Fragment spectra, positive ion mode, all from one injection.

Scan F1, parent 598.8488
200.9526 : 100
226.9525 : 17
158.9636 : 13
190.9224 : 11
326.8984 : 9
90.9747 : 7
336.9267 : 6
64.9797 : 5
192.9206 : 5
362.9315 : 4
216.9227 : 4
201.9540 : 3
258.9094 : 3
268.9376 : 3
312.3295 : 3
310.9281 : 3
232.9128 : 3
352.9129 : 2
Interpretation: Reads as inorganic or metal-containing ion. Eluted at 730 s.

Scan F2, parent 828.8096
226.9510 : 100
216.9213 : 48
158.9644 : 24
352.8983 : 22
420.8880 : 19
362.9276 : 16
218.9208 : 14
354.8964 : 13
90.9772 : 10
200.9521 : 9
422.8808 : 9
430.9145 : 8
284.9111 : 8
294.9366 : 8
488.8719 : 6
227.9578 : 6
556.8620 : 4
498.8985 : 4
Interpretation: Probably not a sample metabolite as such: salt cluster ion, C11H11O22ClNa13+. Eluted at 637 s.

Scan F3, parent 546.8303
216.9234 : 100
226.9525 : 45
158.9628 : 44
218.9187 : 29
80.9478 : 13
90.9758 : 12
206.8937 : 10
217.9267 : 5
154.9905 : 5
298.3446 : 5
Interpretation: Reads as inorganic or metal-containing ion. Eluted at 694 s.

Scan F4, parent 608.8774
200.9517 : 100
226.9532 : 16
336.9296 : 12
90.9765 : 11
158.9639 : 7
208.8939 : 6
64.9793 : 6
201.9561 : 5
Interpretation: Reads as inorganic or metal-containing ion. Eluted at 523 s.

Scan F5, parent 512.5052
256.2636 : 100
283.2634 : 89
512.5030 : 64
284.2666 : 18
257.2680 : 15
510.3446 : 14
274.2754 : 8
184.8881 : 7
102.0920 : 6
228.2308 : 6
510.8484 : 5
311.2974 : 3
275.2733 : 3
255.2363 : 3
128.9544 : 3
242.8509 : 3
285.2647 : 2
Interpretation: Composition C32H66NO3+; not identified further. This scan alone may not settle the call. Eluted at 542 s.
Peak formulas, by exact mass: 102.0920: C5H12NO+; 256.2636: C16H34NO+; 283.2634: C18H35O2+; 512.5030: precursor

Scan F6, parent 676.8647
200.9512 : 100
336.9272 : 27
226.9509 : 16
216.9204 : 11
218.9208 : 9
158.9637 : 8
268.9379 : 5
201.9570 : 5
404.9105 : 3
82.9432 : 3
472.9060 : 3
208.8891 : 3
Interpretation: Reads as inorganic or metal-containing ion. Eluted at 638 s.

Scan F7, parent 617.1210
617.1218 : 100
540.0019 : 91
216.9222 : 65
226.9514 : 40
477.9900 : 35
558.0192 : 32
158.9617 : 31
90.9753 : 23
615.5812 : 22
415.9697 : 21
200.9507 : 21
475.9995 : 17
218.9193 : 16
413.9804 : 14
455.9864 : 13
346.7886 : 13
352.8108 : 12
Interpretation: Reads as inorganic or metal-containing ion. Eluted at 577 s.

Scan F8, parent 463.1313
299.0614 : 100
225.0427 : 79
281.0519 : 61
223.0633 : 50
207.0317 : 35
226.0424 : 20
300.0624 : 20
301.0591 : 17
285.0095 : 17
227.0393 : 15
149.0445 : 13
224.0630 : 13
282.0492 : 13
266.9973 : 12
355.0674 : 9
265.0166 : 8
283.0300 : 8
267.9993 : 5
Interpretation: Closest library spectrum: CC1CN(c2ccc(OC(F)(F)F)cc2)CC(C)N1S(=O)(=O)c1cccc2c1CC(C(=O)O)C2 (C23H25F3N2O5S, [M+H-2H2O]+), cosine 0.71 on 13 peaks; too weak to name it. No formula scored well. Eluted at 460 s.

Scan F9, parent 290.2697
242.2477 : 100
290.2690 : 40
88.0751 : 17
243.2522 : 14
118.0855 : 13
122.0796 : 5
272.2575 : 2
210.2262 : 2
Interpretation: Likely formula C16H35NO3 ([M+H]+, ion C16H36NO3+). Class: Organonitrogen compounds. Eluted at 319 s.
Peak formulas, by exact mass: 88.0751: C4H10NO+; 118.0855: C5H12NO2+ (C11H24O lost); 242.2477: C15H32NO+ (CH4O2 lost); 290.2690: precursor
Candidates for C16H35NO3 [M+H]+, with the chance of each: N,N-bis(2-hydroxyethyl)dodecan-1-amine oxide, CCCCCCCCCCCC[N+]([O-])(CCO)CCO: 0.46; other: 0.54

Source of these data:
MS platform: impact
Study design: Marine reef sediment samples were extracted with methanol and profiled by untargeted LC-MS/MS for a molecular networking survey. No experimental treatment groups are defined; samples are environmental sediments with solvent blanks and standard mixes.
Sample: method: C18 RP-UHPLC, positive mode, Bruker maXis Impact; run type: blank
Study: SEED Sediment Samples Dec 2018
